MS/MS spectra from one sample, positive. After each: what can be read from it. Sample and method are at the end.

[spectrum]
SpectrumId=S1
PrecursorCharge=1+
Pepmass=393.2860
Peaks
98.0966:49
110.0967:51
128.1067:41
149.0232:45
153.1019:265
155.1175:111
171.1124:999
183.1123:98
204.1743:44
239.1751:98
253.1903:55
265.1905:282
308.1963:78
Low-mass fragments fit 110.0967 C7H12N+. Formula: undetermined. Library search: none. Elutes at 2.6 min.

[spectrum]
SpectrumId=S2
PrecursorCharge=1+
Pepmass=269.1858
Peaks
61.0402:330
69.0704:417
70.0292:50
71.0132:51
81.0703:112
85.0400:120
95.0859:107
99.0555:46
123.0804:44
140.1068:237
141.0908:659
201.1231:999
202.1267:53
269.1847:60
Low-mass fragments fit 95.0859 C7H11+, 85.0400 C3H5N2O+, 81.0703 C6H9+, 71.0132 C3H3O2+, 69.0704 C5H9+. Formula: undetermined. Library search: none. Elutes at 2.5 min.

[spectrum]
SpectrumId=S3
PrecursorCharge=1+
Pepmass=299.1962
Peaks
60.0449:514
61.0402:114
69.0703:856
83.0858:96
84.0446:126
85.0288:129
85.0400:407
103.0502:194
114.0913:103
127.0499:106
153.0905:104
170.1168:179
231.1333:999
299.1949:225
Low-mass fragments fit 103.0502 C3H7N2O2+, 85.0400 C3H5N2O+, 85.0288 C4H5O2+, 69.0703 C5H9+, 60.0449 C2H6NO+. Formula: undetermined. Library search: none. Elutes at 2.7 min.

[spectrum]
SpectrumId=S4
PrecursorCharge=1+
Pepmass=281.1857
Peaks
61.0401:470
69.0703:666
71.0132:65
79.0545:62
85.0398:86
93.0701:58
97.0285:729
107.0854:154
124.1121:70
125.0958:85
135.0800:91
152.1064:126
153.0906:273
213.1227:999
Low-mass fragments fit 124.1121 C8H14N+, 107.0854 C8H11+, 97.0285 C5H5O2+, 85.0398 C3H5N2O+, 69.0703 C5H9+. Formula: undetermined. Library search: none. Elutes at 2.7 min.

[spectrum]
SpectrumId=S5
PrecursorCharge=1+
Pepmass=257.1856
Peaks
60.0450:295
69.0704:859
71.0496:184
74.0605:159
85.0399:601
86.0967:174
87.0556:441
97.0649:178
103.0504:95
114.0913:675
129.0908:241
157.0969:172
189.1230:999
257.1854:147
Low-mass fragments fit 87.0556 C3H7N2O+, 85.0399 C3H5N2O+, 71.0496 C4H7O+, 69.0704 C5H9+, 60.0450 C2H6NO+. Formula: undetermined. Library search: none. Elutes at 2.6 min.

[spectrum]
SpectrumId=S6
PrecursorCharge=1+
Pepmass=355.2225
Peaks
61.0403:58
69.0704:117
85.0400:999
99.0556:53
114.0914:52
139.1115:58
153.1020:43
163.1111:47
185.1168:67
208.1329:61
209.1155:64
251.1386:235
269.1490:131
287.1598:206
Low-mass fragments fit 114.0914 C6H12NO+, 99.0556 C4H7N2O+, 85.0400 C3H5N2O+, 69.0704 C5H9+. Formula: undetermined. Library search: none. Elutes at 2.5 min.

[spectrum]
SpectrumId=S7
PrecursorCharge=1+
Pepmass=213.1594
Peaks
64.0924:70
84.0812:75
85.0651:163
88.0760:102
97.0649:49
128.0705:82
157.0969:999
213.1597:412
Low-mass fragments fit 88.0760 C4H10NO+, 85.0651 C5H9O+, 84.0812 C5H10N+. Formula: undetermined. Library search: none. Elutes at 2.6 min.

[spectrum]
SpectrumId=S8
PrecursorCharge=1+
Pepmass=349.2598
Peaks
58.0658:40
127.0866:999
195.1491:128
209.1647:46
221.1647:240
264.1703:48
Formula: undetermined. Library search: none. Elutes at 2.5 min.

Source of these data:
Source: Euphorbiaceae
Acquired on: Q-Exactive Plus
Preparation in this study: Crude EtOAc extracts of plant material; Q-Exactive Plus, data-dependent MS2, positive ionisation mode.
Method: Q-Exactive Plus, ddMS2, positive mode
Material: plant crude extract
Setting: New Caledonia
Extract: ethyl acetate
Data set: New Caledonian Euphorbiaceae part1
